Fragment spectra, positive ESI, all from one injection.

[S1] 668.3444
**big peaks [> 20 %]** 353.1720 [C22H25O4+] / 311.1618 [C20H23O3+] / 293.1520 [C20H21O2+] / 265.1570 [C19H21O+] / 105.0329 [C7H5O+]
**mid-size peaks [5–20 %]** 591.2882 / 475.2083 [C29H31O6+] / 415.1882 [C27H27O4+] / 409.2350 [C26H33O4+] / 354.1749 / 335.1601 / 312.1654 / 294.1538 / 283.1666 / 275.1404 / 247.1462 [C19H19+] / 237.1614 / 223.1098
Assignment: Best ion formula, uncertain: C37H50NO10+. Retention time: 644 s.

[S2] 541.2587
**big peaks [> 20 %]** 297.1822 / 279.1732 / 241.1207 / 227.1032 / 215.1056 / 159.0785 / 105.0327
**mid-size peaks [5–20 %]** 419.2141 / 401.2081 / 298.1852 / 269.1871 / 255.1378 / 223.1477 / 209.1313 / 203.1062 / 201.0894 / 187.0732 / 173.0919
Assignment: C34H37O6+; most likely C34H36O6 as [M+H]+. No structure assigned. Retention time: 669 s.

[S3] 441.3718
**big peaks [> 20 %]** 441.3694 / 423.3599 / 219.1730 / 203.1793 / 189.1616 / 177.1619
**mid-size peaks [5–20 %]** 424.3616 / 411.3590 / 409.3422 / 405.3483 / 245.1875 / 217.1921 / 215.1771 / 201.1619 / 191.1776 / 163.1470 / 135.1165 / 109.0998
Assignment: Ion formula C30H49O2+; adduct and structure open. This scan alone may not settle the call. Retention time: 679 s.

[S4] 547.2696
**big peaks [> 20 %]** 327.1564 / 309.1462 [C20H21O3+] / 291.1358 [C20H19O2+] / 281.1516 [C19H21O2+] / 263.1412 [C19H19O+] / 235.1466 [C18H19+] / 105.0323 [C7H5O+]
**mid-size peaks [5–20 %]** 547.2660 [precursor] / 449.1933 [C27H29O6+] / 403.1840 / 292.1391 / 267.1345 / 251.1420 [C18H19O+] / 249.1237 / 239.1402 / 239.1067 [C16H15O2+] / 221.1315 [C17H17+] / 195.1168 [C15H15+]
Assignment: Best ion formula, uncertain: C33H39O7+. Class: Prenol lipids. Retention time: 627 s.

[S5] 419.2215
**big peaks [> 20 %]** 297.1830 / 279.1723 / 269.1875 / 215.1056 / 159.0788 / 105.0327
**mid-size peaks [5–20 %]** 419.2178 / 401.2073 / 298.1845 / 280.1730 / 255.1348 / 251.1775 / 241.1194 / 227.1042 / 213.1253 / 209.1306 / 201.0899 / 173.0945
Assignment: Unassigned. Retention time: 673 s.

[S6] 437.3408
**big peaks [> 20 %]** 437.3394 [precursor] / 205.1928
**mid-size peaks [5–20 %]** 419.3283 [C30H43O+] / 233.1527 [C15H21O2+] / 231.1374 [C15H19O2+] / 219.2098 [C16H27+] / 163.1467 / 163.0752 [C10H11O2+] / 149.1330 [C11H17+] / 135.1168 [C10H15+] / 109.1009 [C8H13+] / 95.0853 [C7H11+]
**small peaks [≤ 5 %]** 219.1380 [C14H19O2+] / 191.1067 [C12H15O2+] / 189.1279 [C13H17O+] / 123.1157 [C9H15+] / 111.1150 / 107.0834
Assignment: Ion formula C30H45O2+; adduct and structure open. Retention time: 696 s.

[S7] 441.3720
**big peaks [> 20 %]** 441.3689 [precursor] / 424.3614 / 423.3582 / 411.3587 / 203.1779 [C15H23+] / 191.1779 [C14H23+] / 189.1623 [C14H21+] / 177.1632 [C13H21+] / 109.1006 [C8H13+]
**mid-size peaks [5–20 %]** 405.3481 / 219.1708 / 217.1919 / 215.1782 [C16H23+] / 201.1622 [C15H21+] / 149.1304 / 135.1147 / 121.1002 [C9H13+] / 95.0843 [C7H11+]
Assignment: Ion formula C30H49O2+; adduct and structure open. Retention time: 672 s.

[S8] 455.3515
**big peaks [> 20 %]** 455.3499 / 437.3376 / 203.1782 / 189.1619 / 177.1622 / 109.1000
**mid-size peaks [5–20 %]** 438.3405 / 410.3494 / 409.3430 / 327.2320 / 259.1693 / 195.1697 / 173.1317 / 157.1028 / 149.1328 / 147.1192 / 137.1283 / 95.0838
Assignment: Ion formula C30H47O3+; adduct and structure open. This scan alone may not settle the call. Retention time: 646 s.

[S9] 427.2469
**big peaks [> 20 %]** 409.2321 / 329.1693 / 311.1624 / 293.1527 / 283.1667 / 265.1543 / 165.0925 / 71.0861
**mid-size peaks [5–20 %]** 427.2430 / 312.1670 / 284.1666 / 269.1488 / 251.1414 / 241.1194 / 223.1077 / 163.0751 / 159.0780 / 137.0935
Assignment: Fragments with one fitting formula: 71.0861 C5H11+. Retention time: 678 s.

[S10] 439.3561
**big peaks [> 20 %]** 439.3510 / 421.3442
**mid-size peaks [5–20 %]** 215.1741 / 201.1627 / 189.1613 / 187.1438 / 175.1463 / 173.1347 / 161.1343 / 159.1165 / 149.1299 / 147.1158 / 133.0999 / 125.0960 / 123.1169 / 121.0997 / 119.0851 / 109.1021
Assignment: Neutral losses: H2O to 421.3442. Fragments with one fitting formula: 159.1165 C12H15+, 123.1169 C9H15+, 119.0851 C9H11+, 109.1021 C8H13+. Retention time: 664 s.

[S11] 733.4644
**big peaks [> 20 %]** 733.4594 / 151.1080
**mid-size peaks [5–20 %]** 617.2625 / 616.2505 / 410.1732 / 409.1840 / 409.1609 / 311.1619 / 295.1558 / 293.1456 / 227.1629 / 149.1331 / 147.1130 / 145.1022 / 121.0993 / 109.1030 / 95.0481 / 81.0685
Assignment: Fragments with one fitting formula: 149.1331 C11H17+, 145.1022 C11H13+. Retention time: 666 s.

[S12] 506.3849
**big peaks [> 20 %]** 135.1168 [C10H15+] / 125.0955 [C8H13O+] / 109.0997 / 107.0840
**mid-size peaks [5–20 %]** 455.3517 / 187.1443 / 175.1429 / 173.1288 / 159.1165 [C12H15+] / 157.1005 [C12H13+] / 149.1300 / 147.1136 / 145.1025 / 135.0803 [C9H11O+] / 133.1010 [C10H13+] / 123.1165 [C9H15+] / 121.0996 / 93.0688 [C7H9+]
Assignment: Best ion formula, uncertain: C30H52NO5+. This scan alone may not settle the call. Retention time: 672 s.

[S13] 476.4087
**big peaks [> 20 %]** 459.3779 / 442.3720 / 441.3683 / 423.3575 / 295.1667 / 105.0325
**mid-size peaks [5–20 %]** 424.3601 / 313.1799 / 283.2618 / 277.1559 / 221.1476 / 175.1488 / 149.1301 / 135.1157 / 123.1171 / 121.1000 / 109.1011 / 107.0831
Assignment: Ion formula C30H54NO3+; adduct and structure open. This scan alone may not settle the call. Retention time: 684 s.

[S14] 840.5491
**big peaks [> 20 %]** 335.2560 [C21H35O3+]
**mid-size peaks [5–20 %]** 840.5382 [precursor] / 489.3510 / 349.2358 [C21H33O4+] / 336.2566 / 307.1895 [C18H27O4+] / 291.1937 [C18H27O3+] / 275.1989 [C18H27O2+] / 273.1811 / 269.1700 / 267.1562 / 261.2188 / 229.1430 [C12H21O4+] / 149.1305 / 135.1172 [C10H15+] / 121.1003 [C9H13+] / 109.1004 [C8H13+] / 95.0836
Assignment: Best ion formula, uncertain: C45H78NO13+. Retention time: 688 s.

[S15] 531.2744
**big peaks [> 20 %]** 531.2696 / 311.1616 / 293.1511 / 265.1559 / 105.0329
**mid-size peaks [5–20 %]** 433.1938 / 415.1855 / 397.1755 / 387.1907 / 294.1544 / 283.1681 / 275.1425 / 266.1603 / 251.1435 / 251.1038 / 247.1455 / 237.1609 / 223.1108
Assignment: Best ion formula, uncertain: C33H39O6+. This ion alone may not settle the call. Retention time: 675 s.

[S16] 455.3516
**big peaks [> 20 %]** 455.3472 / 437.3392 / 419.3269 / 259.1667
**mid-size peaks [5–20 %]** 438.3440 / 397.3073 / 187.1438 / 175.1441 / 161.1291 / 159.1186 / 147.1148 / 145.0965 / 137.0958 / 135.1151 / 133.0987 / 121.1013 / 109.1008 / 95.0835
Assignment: Neutral losses: H2O to 437.3392. Fragments with one fitting formula: 145.0965 C6H13N2O2+, 121.1013 C9H13+, 109.1008 C8H13+. Retention time: 629 s.

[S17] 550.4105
**big peaks [> 20 %]** 215.1763 / 175.1465 / 173.1305 / 161.1308 / 159.1156 [C12H15+] / 147.1143 / 145.1003 [C11H13+] / 135.1150 / 133.1005 [C10H13+] / 131.0861 [C10H11+] / 123.1159 [C9H15+] / 121.0996 / 119.0841 / 109.0991 / 107.0844 [C8H11+] / 105.0687 [C8H9+] / 95.0847 [C7H11+] / 93.0705 [C7H9+]
Assignment: Ion formula C32H56NO6+; adduct and structure open. This scan alone may not settle the call. Retention time: 686 s.

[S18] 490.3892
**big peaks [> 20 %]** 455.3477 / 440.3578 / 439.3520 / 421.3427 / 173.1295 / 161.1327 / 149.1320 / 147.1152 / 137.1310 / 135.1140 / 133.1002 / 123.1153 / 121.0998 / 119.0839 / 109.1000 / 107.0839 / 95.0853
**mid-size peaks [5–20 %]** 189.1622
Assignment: Ion formula C30H52NO4+; adduct and structure open. This scan alone may not settle the call. Retention time: 668 s.

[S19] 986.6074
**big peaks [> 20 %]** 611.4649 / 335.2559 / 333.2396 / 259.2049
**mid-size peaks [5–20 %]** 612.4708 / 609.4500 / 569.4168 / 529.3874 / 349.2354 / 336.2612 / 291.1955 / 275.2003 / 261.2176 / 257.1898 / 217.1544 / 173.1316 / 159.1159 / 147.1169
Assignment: Fragments with one fitting formula: 147.1169 C11H15+. Retention time: 639 s.

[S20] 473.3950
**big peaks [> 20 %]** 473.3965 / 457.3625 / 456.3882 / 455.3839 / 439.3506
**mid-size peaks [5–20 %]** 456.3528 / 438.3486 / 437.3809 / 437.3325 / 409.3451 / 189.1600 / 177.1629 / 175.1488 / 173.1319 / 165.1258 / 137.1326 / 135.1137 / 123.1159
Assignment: Best ion formula, uncertain: C31H53O3+. This scan alone may not settle the call. Retention time: 682 s.

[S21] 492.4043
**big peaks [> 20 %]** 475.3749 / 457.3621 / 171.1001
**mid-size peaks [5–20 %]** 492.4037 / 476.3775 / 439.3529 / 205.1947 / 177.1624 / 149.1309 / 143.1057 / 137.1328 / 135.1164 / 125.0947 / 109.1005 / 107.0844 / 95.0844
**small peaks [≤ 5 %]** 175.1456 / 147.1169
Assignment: C30H54NO4+; most likely C30H50O4 as [M+NH4]+. No structure assigned. Retention time: 674 s.

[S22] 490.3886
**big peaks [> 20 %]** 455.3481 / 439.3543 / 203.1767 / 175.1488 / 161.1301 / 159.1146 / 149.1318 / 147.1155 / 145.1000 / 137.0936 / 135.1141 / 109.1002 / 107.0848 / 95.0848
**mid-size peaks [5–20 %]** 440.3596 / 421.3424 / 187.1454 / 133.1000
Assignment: Ion formula C30H52NO4+; adduct and structure open. Retention time: 653 s.

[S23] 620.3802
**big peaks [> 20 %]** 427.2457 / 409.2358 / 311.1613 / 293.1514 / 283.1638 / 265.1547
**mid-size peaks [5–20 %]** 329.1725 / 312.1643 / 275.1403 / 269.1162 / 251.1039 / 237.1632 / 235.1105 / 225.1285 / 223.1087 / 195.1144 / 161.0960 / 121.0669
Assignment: Best ion formula, uncertain: C34H54NO9+. Retention time: 659 s.

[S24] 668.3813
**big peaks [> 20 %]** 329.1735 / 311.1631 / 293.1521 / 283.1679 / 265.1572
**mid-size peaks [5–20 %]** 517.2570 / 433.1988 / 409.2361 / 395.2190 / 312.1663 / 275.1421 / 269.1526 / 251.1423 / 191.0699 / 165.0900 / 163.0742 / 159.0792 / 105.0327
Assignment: Ranked ion formulas (unconfirmed): C38H54NO9+ 0.11. Retention time: 692 s.

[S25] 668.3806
**big peaks [> 20 %]** 329.1723 [C20H25O4+] / 311.1622 [C20H23O3+] / 293.1521 [C20H21O2+] / 283.1678 [C19H23O2+] / 265.1567 [C19H21O+] / 105.0332 [C7H5O+]
**mid-size peaks [5–20 %]** 517.2559 / 395.2209 [C25H31O4+] / 312.1646 / 269.1519 [C18H21O2+] / 251.1402 / 213.1266 [C15H17O+] / 193.0847 [C11H13O3+] / 191.0680 / 165.0896 / 163.0740 / 159.0796 [C11H11O+] / 147.0790
Assignment: Best ion formula, uncertain: C38H54NO9+. This ion alone may not settle the call. Retention time: 690 s.

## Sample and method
Source: Euphorbia cyparissias
Mass spectrometer: Maxis II q-TOF
Study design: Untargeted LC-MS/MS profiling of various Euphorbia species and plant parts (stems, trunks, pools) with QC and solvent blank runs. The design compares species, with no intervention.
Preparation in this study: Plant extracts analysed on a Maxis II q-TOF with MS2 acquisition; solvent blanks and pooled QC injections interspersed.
Study: Various plant parts
